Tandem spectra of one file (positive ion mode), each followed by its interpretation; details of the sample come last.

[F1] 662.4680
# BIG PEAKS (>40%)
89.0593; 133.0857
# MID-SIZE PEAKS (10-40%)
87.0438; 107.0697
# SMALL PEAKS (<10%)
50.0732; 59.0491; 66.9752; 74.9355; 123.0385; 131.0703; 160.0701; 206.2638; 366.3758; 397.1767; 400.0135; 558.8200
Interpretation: Ion C31H68NO13+, likely [M+NH4]+ of C31H64O13; structure open. Confidence 0.72. tR 762 s.
Candidates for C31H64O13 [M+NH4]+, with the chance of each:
  CCCCCCCOCCOCCOCCOCCOCCOCCOCCOCCOCCOCCOCCOCCO, p=0.19
  CC(CO)OCC(C)OCC(C)OCC(C)OCC(C)OCC(C)OCC(C)OCCOCCOCCOCCOCCO (in silico), p=0.07
  other, p=0.74
Annotated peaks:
  m/z 133.0857 C6H13O3+
  m/z 107.0697 C4H11O3+
  m/z 89.0593 C4H9O2+
  m/z 87.0438 C4H7O2+

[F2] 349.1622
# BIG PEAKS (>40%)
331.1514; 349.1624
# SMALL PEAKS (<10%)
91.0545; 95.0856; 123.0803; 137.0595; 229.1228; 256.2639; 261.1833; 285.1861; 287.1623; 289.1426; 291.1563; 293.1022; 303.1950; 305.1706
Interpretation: Best ion formula, uncertain: C17H26NaO6+. Confidence 0.83. tR 772 s.
Annotated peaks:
  m/z 349.1624 precursor
  m/z 331.1514 C17H24NaO5+ (loss of H2O)
  m/z 291.1563 C15H24NaO4+ (loss of C2H2O2)

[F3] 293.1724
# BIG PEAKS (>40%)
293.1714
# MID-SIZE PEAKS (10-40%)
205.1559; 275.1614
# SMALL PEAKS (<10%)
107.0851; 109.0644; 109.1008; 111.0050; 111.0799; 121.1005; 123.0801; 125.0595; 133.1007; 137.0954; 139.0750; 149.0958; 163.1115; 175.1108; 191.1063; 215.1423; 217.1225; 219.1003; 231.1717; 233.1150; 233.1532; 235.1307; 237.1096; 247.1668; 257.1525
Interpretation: Ion C15H26NaO4+, likely [M+Na]+ of C15H26O4; structure open. Confidence 0.78. tR 724 s.
Annotated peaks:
  m/z 293.1714 precursor
  m/z 275.1614 C15H24NaO3+ (loss of H2O)
  m/z 247.1668 C14H24NaO2+ (loss of CH2O2)
  m/z 237.1096 C11H18NaO4+ (loss of C4H8)
  m/z 235.1307 C12H20NaO3+ (loss of C3H6O)
  m/z 233.1532 C15H21O2+ (loss of H5NaO2)
  m/z 233.1150 C12H18NaO3+ (loss of C3H8O)
  m/z 231.1717 C14H24NaO+ (loss of CH2O3)
  m/z 215.1423 C15H19O+ (loss of H7NaO3)
  m/z 205.1559 C12H22NaO+ (loss of C3H4O3)
  m/z 191.1063 C12H15O2+
  m/z 175.1108 C12H15O+
  m/z 163.1115 C11H15O+
  m/z 149.0958 C10H13O+
  m/z 139.0750 C8H11O2+
  m/z 137.0954 C9H13O+
  m/z 133.1007 C10H13+
  m/z 125.0595 C7H9O2+
  m/z 123.0801 C8H11O+
  m/z 121.1005 C9H13+
  m/z 111.0799 C7H11O+
  m/z 111.0050 C3H4NaO3+
  m/z 109.1008 C8H13+
  m/z 109.0644 C7H9O+
  m/z 107.0851 C8H11+

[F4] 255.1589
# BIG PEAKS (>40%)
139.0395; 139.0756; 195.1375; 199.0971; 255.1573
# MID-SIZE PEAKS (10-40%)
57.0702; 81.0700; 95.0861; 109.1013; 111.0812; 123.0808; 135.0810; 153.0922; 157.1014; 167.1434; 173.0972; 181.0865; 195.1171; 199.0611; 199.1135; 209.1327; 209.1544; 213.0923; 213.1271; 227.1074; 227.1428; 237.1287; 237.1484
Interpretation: Best ion formula, uncertain: C14H23O4+. tR 813 s.

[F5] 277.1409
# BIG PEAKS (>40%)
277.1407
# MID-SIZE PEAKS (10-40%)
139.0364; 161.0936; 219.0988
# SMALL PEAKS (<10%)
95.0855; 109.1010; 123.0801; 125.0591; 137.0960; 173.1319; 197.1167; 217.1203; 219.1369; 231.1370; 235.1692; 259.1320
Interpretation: Ion C14H22NaO4+, likely [M+Na]+ of C14H22O4; structure open. Confidence 0.85. tR 738 s.
Annotated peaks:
  m/z 277.1407 precursor
  m/z 219.0988 C11H16NaO3+ (loss of C3H6O)
  m/z 217.1203 C12H18NaO2+ (loss of C2H4O2)
  m/z 197.1167 C11H17O3+ (loss of C3H5NaO)
  m/z 161.0936 C9H14NaO+
  m/z 139.0364 C5H8NaO3+
  m/z 137.0960 C9H13O+
  m/z 123.0801 C8H11O+

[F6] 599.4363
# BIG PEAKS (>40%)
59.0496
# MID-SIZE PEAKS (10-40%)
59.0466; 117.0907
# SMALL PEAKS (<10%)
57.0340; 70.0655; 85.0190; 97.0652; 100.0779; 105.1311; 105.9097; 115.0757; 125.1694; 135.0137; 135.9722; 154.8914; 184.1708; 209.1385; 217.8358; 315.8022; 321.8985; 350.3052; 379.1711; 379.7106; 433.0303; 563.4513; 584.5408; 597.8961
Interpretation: Tentatively PPG (10), CC(O)COC(C)COC(C)COC(C)COC(C)COC(C)COC(C)COC(C)COC(C)COC(C)CO or a related isomer (C30H62O11, [M+H]+). This ion alone may not settle the call. Confidence 0.54. tR 925 s.
Annotated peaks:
  m/z 117.0907 C6H13O2+
  m/z 115.0757 C6H11O2+
  m/z 59.0496 C3H7O+
  m/z 57.0340 C3H5O+

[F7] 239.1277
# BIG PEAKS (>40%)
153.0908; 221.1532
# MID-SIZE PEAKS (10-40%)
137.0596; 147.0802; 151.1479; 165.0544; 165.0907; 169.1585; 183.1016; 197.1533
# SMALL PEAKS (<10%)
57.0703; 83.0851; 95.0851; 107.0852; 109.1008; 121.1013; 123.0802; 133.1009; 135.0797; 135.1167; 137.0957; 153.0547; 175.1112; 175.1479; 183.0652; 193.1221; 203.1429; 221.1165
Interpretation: Ion C13H19O4+, likely [M+H]+ of C13H18O4; structure open. Confidence 0.83. tR 859 s.
Annotated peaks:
  m/z 221.1165 C13H17O3+ (loss of H2O)
  m/z 193.1221 C12H17O2+ (loss of CH2O2)
  m/z 183.1016 C10H15O3+ (loss of C3H4O)
  m/z 183.0652 C9H11O4+ (loss of C4H8)
  m/z 165.0907 C10H13O2+ (loss of C3H6O2)
  m/z 165.0544 C9H9O3+ (loss of C4H10O)
  m/z 153.0908 C9H13O2+ (loss of C4H6O2)
  m/z 153.0547 C8H9O3+ (loss of C5H10O)
  m/z 151.1479 C11H19+ (loss of C2O4)
  m/z 147.0802 C10H11O+ (loss of C3H8O3)
  m/z 137.0596 C8H9O2+
  m/z 133.1009 C10H13+
  m/z 121.1013 C9H13+
  m/z 95.0851 C7H11+
  m/z 57.0703 C4H9+

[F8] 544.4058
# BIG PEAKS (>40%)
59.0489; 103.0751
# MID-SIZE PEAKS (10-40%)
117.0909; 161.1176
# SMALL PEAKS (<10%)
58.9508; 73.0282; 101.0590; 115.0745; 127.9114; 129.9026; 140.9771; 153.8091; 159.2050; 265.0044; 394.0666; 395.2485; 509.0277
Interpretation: Ion C26H58NO10+, likely [M+NH4]+ of C26H54O10; structure open. Confidence 0.81. tR 784 s.
Candidates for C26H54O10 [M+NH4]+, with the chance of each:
  CC(O)COC(C)COC(C)COC(C)COC(C)COC(C)COC(C)COC(C)COCCO (in silico), p=0.13
  CC(CO)OCC(C)OCC(C)OCC(C)OCC(C)OCC(C)OCC(C)OCC(C)OCCO (in silico), p=0.07
  other, p=0.80
Annotated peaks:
  m/z 161.1176 C8H17O3+
  m/z 117.0909 C6H13O2+
  m/z 103.0751 C5H11O2+
  m/z 101.0590 C5H9O2+
  m/z 59.0489 C3H7O+

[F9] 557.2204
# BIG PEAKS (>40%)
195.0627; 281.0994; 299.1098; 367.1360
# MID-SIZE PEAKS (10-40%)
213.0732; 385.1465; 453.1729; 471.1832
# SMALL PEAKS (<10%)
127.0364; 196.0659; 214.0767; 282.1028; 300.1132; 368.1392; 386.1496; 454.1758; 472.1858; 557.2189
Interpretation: Likely CC(O)CC(=O)OC(C)CC(=O)OC(C)CC(=O)OC(C)CC(=O)OC(C)CC(=O)OC(C)CC(=O)O (C24H38O13, [M+Na]+). Likely class: Carboxylic acids and derivatives. Confidence 0.79. tR 793 s.
Candidates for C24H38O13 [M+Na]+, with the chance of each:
  CC(O)CC(=O)OC(C)CC(=O)OC(C)CC(=O)OC(C)CC(=O)OC(C)CC(=O)OC(C)CC(=O)O, p=0.79
  other, p=0.21
Annotated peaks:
  m/z 557.2189 precursor
  m/z 385.1465 C16H26NaO9+
  m/z 367.1360 C16H24NaO8+
  m/z 299.1098 C12H20NaO7+
  m/z 281.0994 C12H18NaO6+
  m/z 213.0732 C8H14NaO5+
  m/z 195.0627 C8H12NaO4+

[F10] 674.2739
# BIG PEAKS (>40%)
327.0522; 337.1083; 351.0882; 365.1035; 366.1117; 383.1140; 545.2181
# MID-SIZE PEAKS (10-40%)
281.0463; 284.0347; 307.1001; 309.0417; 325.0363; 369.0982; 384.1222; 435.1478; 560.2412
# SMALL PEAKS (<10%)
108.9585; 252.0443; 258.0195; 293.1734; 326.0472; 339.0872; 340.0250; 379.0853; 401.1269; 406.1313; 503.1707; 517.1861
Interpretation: Candidate ion formulas, none certain: C33H44N3O10S+ (100% of fragment height). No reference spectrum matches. tR 899 s.

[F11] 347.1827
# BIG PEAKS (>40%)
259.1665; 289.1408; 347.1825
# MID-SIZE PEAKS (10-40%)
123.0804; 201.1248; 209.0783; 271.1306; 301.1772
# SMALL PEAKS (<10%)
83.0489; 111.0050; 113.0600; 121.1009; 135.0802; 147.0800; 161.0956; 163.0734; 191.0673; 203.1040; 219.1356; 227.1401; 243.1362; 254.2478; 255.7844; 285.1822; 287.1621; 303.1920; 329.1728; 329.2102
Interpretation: Ion C18H28NaO5+, likely [M+Na]+ of C18H28O5; structure open. Confidence 0.78. tR 809 s.
Annotated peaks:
  m/z 347.1825 precursor
  m/z 329.1728 C18H26NaO4+ (loss of H2O)
  m/z 301.1772 C17H26NaO3+ (loss of CH2O2)
  m/z 289.1408 C15H22NaO4+ (loss of C3H6O)
  m/z 271.1306 C15H20NaO3+ (loss of C3H8O2)
  m/z 259.1665 C15H24NaO2+ (loss of C3H4O3)
  m/z 209.0783 C9H14NaO4+
  m/z 203.1040 C11H16NaO2+
  m/z 201.1248 C12H18NaO+
  m/z 161.0956 C11H13O+
  m/z 123.0804 C8H11O+

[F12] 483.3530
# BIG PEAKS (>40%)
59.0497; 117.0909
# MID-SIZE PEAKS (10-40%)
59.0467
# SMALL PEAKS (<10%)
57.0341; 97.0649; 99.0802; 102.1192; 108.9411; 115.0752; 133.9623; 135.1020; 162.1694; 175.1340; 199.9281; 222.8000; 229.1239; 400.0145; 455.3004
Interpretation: Tentatively PPG (8), CC(O)COC(C)COC(C)COC(C)COC(C)COC(C)COC(C)COC(C)CO (C24H50O9, [M+H]+). Likely class: Organooxygen compounds. Confidence 0.67. tR 769 s.
Candidates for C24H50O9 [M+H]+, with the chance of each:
  PPG (8), CC(O)COC(C)COC(C)COC(C)COC(C)COC(C)COC(C)COC(C)CO, p=0.67
  other, p=0.33
Annotated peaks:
  m/z 117.0909 C6H13O2+
  m/z 115.0752 C6H11O2+
  m/z 99.0802 C6H11O+
  m/z 59.0497 C3H7O+
  m/z 57.0341 C3H5O+

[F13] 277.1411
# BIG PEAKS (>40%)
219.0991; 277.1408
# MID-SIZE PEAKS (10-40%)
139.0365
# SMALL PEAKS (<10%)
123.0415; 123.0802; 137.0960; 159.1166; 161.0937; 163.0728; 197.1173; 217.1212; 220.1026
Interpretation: Ion C14H22NaO4+, likely [M+Na]+ of C14H22O4; structure open. Confidence 0.86. tR 775 s.
Annotated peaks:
  m/z 277.1408 precursor
  m/z 219.0991 C11H16NaO3+ (loss of C3H6O)
  m/z 161.0937 C9H14NaO+
  m/z 139.0365 C5H8NaO3+
  m/z 137.0960 C9H13O+

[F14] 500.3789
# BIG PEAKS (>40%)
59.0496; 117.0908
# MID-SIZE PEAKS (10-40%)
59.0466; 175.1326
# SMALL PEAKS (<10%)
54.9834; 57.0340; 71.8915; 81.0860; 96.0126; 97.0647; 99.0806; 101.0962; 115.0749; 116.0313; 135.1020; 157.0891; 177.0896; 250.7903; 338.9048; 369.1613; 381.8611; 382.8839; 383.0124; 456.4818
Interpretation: Likely PPG (8), CC(O)COC(C)COC(C)COC(C)COC(C)COC(C)COC(C)COC(C)CO (C24H50O9, [M+NH4]+). Likely class: Organooxygen compounds. Confidence 0.84. tR 763 s.
Candidates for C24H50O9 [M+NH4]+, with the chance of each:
  PPG (8), CC(O)COC(C)COC(C)COC(C)COC(C)COC(C)COC(C)COC(C)CO, p=0.84
  other, p=0.16
Annotated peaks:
  m/z 175.1326 C9H19O3+
  m/z 135.1020 C6H15O3+
  m/z 117.0908 C6H13O2+
  m/z 115.0749 C6H11O2+
  m/z 99.0806 C6H11O+
  m/z 59.0496 C3H7O+
  m/z 57.0340 C3H5O+

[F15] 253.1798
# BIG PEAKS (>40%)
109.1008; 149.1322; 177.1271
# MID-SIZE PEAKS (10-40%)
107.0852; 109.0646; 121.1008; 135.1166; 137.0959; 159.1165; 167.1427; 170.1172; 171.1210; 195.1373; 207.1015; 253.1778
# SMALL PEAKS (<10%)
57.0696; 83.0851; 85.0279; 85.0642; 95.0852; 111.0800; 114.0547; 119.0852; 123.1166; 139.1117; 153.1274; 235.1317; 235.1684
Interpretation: Ion C15H25O3+, likely [M+H]+ of C15H24O3; structure open. Confidence 0.87. tR 806 s.
Annotated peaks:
  m/z 253.1778 precursor
  m/z 235.1684 C15H23O2+ (loss of H2O)
  m/z 195.1373 C12H19O2+ (loss of C3H6O)
  m/z 177.1271 C12H17O+ (loss of C3H8O2)
  m/z 167.1427 C11H19O+ (loss of C4H6O2)
  m/z 159.1165 C12H15+ (loss of C3H10O3)
  m/z 153.1274 C10H17O+
  m/z 149.1322 C11H17+
  m/z 139.1117 C9H15O+
  m/z 137.0959 C9H13O+
  m/z 135.1166 C10H15+
  m/z 123.1166 C9H15+
  m/z 121.1008 C9H13+
  m/z 119.0852 C9H11+
  m/z 111.0800 C7H11O+
  m/z 109.1008 C8H13+
  m/z 109.0646 C7H9O+
  m/z 107.0852 C8H11+
  m/z 95.0852 C7H11+
  m/z 85.0642 C5H9O+
  m/z 85.0279 C4H5O2+
  m/z 83.0851 C6H11+
  m/z 57.0696 C4H9+

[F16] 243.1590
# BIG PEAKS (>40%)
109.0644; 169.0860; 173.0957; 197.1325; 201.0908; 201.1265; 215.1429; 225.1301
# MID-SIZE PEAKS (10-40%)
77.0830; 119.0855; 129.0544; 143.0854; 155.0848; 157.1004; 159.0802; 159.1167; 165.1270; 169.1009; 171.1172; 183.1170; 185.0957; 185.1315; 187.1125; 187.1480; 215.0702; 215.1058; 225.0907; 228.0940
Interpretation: Best ion formula, uncertain: C13H23O4+. This ion alone may not settle the call. tR 747 s.

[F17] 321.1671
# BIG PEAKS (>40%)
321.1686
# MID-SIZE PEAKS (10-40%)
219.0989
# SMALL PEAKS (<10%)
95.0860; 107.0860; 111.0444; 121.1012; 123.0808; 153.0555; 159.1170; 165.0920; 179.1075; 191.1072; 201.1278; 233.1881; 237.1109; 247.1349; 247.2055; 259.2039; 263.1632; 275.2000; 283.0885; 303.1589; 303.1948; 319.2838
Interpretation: Small ions: 159.1170 C12H15+, 123.0808 C8H11O+, 121.1012 C9H13+, 111.0444 C6H7O2+, 107.0860 C8H11+. No confident formula. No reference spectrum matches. tR 904 s.

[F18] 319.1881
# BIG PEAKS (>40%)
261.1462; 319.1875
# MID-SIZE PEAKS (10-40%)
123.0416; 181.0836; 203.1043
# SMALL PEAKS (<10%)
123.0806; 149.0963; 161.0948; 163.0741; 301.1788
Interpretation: Ion C17H28NaO4+, likely [M+Na]+ of C17H28O4; structure open. Confidence 0.86. tR 789 s.
Annotated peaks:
  m/z 319.1875 precursor
  m/z 261.1462 C14H22NaO3+ (loss of C3H6O)
  m/z 203.1043 C11H16NaO2+
  m/z 181.0836 C8H14NaO3+
  m/z 123.0416 C5H8NaO2+

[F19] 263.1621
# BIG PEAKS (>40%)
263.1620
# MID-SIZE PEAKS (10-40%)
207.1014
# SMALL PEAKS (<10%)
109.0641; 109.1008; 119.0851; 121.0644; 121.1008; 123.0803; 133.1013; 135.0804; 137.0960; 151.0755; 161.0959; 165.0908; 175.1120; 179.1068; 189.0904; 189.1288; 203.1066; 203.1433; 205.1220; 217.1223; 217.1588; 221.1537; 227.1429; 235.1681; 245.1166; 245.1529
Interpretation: Small ions: 137.0960 C9H13O+, 123.0803 C8H11O+, 121.1008 C9H13+, 121.0644 C8H9O+, 119.0851 C9H11+, 109.1008 C8H13+. No confident formula. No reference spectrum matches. tR 787 s.

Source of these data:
Mass spectrometer: LTQ Orbitrap Elite
Run type: blank
Data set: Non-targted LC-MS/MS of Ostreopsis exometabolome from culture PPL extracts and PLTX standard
